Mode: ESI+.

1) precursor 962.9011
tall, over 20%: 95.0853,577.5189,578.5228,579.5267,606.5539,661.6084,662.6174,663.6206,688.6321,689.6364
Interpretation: Ion formula probably C61H118NO6+. What was isolated is the M+2 isotope of that ion. RT = 73.0 min

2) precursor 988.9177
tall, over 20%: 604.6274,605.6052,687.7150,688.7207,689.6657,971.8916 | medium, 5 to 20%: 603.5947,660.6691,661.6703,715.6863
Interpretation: Ion formula probably C63H120NO6+. What was isolated is the M+2 isotope of that ion. RT = 73.1 min

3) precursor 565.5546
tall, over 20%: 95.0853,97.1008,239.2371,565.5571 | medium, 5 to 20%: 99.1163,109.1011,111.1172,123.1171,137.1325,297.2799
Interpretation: Tentative formulas, best first: C37H73O3+, score 0.80. If right, neutral C37H72O3, [M+H]+. If C37H73O3+: main product ions: 297.2799 C19H37O2+, 239.2371 C16H31O+, 137.1325 C10H17+, 123.1171 C9H15+, 111.1172 C8H15+, 109.1011 C8H13+, 99.1163 C7H15+, 97.1008 C7H13+, 95.0853 C7H11+. RT = 73.1 min

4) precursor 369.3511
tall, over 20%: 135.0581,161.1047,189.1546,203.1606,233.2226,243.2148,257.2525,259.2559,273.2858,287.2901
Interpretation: Ion formula C27H45+; adduct and structure open. This scan alone may not settle the call. Much of the strong signal is not assigned to this ion. RT = 73.1 min

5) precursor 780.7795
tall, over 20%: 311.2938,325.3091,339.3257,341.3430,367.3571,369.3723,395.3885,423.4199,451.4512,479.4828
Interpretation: Ion formula probably C50H102NO4+. RT = 73.1 min.
Fragment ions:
- 311.2938: C20H39O2+
- 325.3091: C21H41O2+
- 339.3257: C22H43O2+
- 367.3571: C24H47O2+
- 369.3723: C24H49O2+
- 395.3885: C26H51O2+
- 423.4199: C28H55O2+
- 451.4512: C30H59O2+
- 479.4828: C32H63O2+

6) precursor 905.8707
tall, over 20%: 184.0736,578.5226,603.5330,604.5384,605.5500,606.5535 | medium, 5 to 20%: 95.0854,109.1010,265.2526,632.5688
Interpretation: Ion formula probably C58H114NO5+. What was isolated is the M+1 isotope of that ion. RT = 73.2 min

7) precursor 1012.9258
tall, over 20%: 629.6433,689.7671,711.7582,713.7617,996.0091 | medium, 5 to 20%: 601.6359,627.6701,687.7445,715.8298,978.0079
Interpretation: Ion formula probably C65H122NO6+. RT = 73.3 min

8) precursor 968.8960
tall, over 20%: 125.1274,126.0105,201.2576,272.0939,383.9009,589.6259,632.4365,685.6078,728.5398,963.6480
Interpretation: Ion formula probably C63H118NO5+. This scan alone may not settle the call. RT = 73.3 min

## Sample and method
Source: Homo sapiens
Acquired on: LTQ Orbitrap Velos
Study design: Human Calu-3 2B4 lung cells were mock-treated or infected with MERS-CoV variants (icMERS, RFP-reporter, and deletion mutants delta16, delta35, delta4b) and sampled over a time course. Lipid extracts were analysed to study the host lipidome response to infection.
Time: 3 hours
Treatment: MERS-CoV delta4b mutant infection
Material: Calu-3 2B4 cells
Method: lipidomics, positive mode
Project: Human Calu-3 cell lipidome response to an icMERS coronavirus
